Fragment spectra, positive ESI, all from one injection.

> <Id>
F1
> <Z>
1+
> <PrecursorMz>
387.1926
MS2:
[331.130,100] C17H19N2O5+ (C4H8 lost) / [175.015,42] / [387.193,19] C21H27N2O5+ precursor / [275.067,12] C13H11N2O5+ (C8H16 lost) / [83.049,11] C5H7O+ / [231.078,8] C12H11N2O3+ (C9H16O2 lost) / [71.049,6] C4H7O+ / [105.070,5] C8H9+
[57.070,5] C4H9+ / [101.060,5] C5H9O2+
Result: Ion formula probably C21H27N2O5+. Eluted at 458 s. CE 30.

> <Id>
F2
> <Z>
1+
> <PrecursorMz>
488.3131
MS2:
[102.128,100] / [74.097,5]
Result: Low-mass fragments fit 102.128 C6H16N+, 74.097 C4H12N+. Formula: undetermined. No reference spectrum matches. Eluted at 460 s. CE 30.

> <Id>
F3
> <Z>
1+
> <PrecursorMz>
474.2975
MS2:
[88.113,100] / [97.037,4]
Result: Low-mass fragments fit 88.113 C5H14N+. Candidate ion formulas, none certain: C24H45NO6P+ (39% of fragment height). If right, neutral C24H44NO6P, [M+H]+. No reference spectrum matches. Eluted at 461 s. CE 30.

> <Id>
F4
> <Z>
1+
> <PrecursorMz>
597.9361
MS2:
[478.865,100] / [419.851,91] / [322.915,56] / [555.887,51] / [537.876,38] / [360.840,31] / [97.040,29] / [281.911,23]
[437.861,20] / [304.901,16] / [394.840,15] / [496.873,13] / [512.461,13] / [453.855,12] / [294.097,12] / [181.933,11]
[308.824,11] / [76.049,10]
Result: Likely inorganic or metal-containing ion. Eluted at 463 s. CE 30.

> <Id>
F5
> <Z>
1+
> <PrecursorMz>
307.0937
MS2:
[59.050,100] C3H7O+ / [307.093,100] C17H16NaO4+ precursor / [163.075,56] C10H11O2+ (C7H5NaO2 lost) / [71.945,33] / [105.034,23] C7H5O+ benzoyl / [97.036,11] / [73.066,11] C4H9O+ / [89.060,8]
[57.071,8] C4H9+ / [173.153,7] / [115.112,7] / [133.086,6] / [101.060,6] C5H9O2+ / [97.101,5] / [123.117,5] / [106.074,4]
Result: [M+Na]+ of C17H16O4, probably CC(COC(=O)c1ccccc1)OC(=O)c1ccccc1. Class: Benzene and substituted derivatives. This ion alone may not settle the call. Eluted at 464 s. CE 30.

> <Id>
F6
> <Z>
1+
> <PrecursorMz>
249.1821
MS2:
[249.182,100] C14H26NaO2+ precursor / [59.050,7] C3H7O+ (C11H19NaO lost) / [72.937,3] / [231.174,3] / [109.101,2] C8H13+ (C6H13NaO2 lost) / [203.179,2] / [95.086,2] C7H11+ (C7H15NaO2 lost) / [105.033,2]
[57.071,2] C4H9+ (C10H17NaO2 lost) / [189.163,1] C14H21+ (H5NaO2 lost) / [135.080,1] / [115.039,1] / [147.117,1] C11H15+ (C3H11NaO2 lost) / [188.982,1] / [133.101,1] C10H13+ (C4H13NaO2 lost) / [121.101,1] C9H13+ (C5H13NaO2 lost)
[97.065,1] C6H9O+ (C8H17NaO lost) / [221.189,1] / [224.899,1] / [69.034,1] C4H5O+ (C10H21NaO lost) / [105.051,1]
Result: C14H26NaO2+; most likely C14H26O2 as [M+Na]+. No structure assigned. This ion alone may not settle the call. Eluted at 466 s. CE 30.

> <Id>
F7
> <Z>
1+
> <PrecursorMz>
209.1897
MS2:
[209.190,100] C14H25O+ precursor / [153.127,30] C10H17O+ (C4H8 lost) / [95.086,23] C7H11+ (C7H14O lost) / [125.096,18] C8H13O+ (C6H12 lost) / [135.117,16] C10H15+ (C4H10O lost) / [109.101,10] C8H13+ (C6H12O lost) / [57.071,10] C4H9+ (C10H16O lost) / [107.086,9] C8H11+ (C6H14O lost)
[83.086,7] C6H11+ (C8H14O lost) / [121.101,7] C9H13+ (C5H12O lost) / [149.023,6] / [59.050,5] C3H7O+ (C11H18 lost) / [69.071,5] C5H9+ (C9H16O lost) / [111.081,5] C7H11O+ (C7H14 lost) / [85.065,5] C5H9O+ (C9H16 lost) / [151.148,5] C11H19+ (C3H6O lost)
[149.132,5] C11H17+ (C3H8O lost) / [152.969,4] / [139.112,4] C9H15O+ (C5H10 lost) / [93.070,4] C7H9+ (C7H16O lost) / [167.143,4] C11H19O+ (C3H6 lost) / [191.179,4]
Result: The ion is C14H25O+. Eluted at 466 s. CE 30.
Candidates for C14H26O2 [M+H-H2O]+, with the chance of each: 2,4,7,9-Tetramethyl-5-decyne-4,7-diol, CC(C)CC(C)(O)C#CC(C)(O)CC(C)C (0.30); other (0.70)

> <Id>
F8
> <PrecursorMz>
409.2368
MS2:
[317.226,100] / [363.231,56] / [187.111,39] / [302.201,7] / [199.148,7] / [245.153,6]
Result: The ion is C26H33O4+. The spectrum may be mixed. Eluted at 466 s. CE 30.

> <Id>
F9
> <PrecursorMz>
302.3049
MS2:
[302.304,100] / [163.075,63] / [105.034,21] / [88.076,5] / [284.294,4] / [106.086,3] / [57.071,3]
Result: The ion is C18H40NO2+. The spectrum may be mixed. Eluted at 467 s. CE 30.

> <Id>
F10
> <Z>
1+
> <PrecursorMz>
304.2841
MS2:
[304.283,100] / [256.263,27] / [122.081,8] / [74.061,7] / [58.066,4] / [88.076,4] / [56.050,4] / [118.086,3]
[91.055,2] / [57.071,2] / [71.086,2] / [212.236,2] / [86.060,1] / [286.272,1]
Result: Low-mass fragments fit 122.081 C4H12NO3+, 118.086 C5H12NO2+, 91.055 C7H7+, 88.076 C4H10NO+, 74.061 C3H8NO+, 71.086 C5H11+. Formula: undetermined. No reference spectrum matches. Eluted at 469 s. CE 30.

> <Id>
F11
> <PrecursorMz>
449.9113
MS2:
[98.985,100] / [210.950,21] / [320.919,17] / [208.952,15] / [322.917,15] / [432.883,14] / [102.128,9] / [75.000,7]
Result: Likely inorganic or metal-containing ion. Eluted at 470 s. CE 30.

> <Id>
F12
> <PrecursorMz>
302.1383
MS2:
[163.075,100] C10H11O2+ (C7H9NO2 lost) / [105.034,31] C7H5O+ benzoyl / [88.076,5] / [284.294,4]
Result: [M+NH4]+ of C17H16O4, probably CC(COC(=O)c1ccccc1)OC(=O)c1ccccc1. Class: Benzene and substituted derivatives. The spectrum may be mixed. Eluted at 474 s. CE 30.
Candidates for C17H16O4 [M+NH4]+, with the chance of each: CC(COC(=O)c1ccccc1)OC(=O)c1ccccc1 (0.79); other (0.21)

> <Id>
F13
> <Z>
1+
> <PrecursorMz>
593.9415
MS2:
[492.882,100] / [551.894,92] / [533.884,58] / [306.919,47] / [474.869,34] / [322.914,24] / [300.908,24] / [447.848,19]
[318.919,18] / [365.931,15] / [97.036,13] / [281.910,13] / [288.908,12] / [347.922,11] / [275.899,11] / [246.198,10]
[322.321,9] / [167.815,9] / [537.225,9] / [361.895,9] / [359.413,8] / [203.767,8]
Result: Likely inorganic or metal-containing ion. Eluted at 474 s. CE 30.

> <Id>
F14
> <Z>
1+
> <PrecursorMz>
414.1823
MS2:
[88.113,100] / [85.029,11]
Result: Low-mass fragments fit 88.113 C5H14N+, 85.029 C4H5O2+. Candidate ion formulas, none certain: C23H29NO4P+ (87% of fragment height); C22H25FN3O4+ (87% of fragment height). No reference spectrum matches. Eluted at 475 s. CE 30.

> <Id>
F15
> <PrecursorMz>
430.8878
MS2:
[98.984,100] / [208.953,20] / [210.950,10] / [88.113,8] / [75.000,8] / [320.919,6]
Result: [M+H]+ of C9H15Cl6O4P; best candidate, uncertain: Tris(1,3-dichloro-2-propyl) phosphate, O=P(OC(CCl)CCl)(OC(CCl)CCl)OC(CCl)CCl. Class: Organic phosphoric acids and derivatives. The selected precursor is its M+2 isotope peak. Eluted at 478 s. CE 30.

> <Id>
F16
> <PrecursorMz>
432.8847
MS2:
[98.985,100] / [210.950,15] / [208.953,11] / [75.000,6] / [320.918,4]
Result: Likely inorganic or metal-containing ion. Eluted at 478 s. CE 30.

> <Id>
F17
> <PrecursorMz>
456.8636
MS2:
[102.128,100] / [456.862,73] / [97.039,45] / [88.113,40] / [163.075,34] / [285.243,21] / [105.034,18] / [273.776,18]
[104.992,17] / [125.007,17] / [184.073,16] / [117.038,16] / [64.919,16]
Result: Low-mass fragments fit 102.128 C6H16N+, 88.113 C5H14N+. Formula: undetermined. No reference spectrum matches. Eluted at 479 s. CE 30.

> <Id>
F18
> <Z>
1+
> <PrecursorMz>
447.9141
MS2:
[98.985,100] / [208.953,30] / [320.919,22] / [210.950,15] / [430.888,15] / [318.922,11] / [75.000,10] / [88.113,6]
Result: Likely inorganic or metal-containing ion. Eluted at 480 s. CE 30.

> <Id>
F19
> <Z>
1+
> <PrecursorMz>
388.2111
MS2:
[163.075,100] C10H11O2+ / [332.133,55] / [74.097,42] / [102.128,41] / [88.112,41] / [97.038,27] / [133.086,22] / [89.060,20]
[248.222,15] / [194.774,13]
Result: Ion formula probably C22H30NO5+. This spectrum alone may not be enough to confirm it. Eluted at 480 s. CE 30.

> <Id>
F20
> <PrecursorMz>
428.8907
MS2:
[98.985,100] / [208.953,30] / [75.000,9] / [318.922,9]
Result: [M+H]+ of C9H15Cl6O4P, probably Tris(1,3-dichloro-2-propyl) phosphate, O=P(OC(CCl)CCl)(OC(CCl)CCl)OC(CCl)CCl. Eluted at 481 s. CE 30.

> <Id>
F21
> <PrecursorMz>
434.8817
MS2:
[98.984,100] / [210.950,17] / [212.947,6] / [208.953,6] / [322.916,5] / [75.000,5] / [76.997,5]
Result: Likely inorganic or metal-containing ion. Eluted at 481 s. CE 30.

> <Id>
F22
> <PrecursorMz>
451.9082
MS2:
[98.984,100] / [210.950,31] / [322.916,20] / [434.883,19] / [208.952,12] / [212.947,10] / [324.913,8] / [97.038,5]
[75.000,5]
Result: Likely inorganic or metal-containing ion. Eluted at 482 s. CE 30.

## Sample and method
Organism or sample type: Mus musculus
Acquired on: Thermo Q Exactive Plus Orbitrap
Time: 48 hours after transfection
Method: positive ionization, reversed phase lipidomics
Strain: N2A Piezo1 knockout cell line
Material: Neuro2A cells
Sample: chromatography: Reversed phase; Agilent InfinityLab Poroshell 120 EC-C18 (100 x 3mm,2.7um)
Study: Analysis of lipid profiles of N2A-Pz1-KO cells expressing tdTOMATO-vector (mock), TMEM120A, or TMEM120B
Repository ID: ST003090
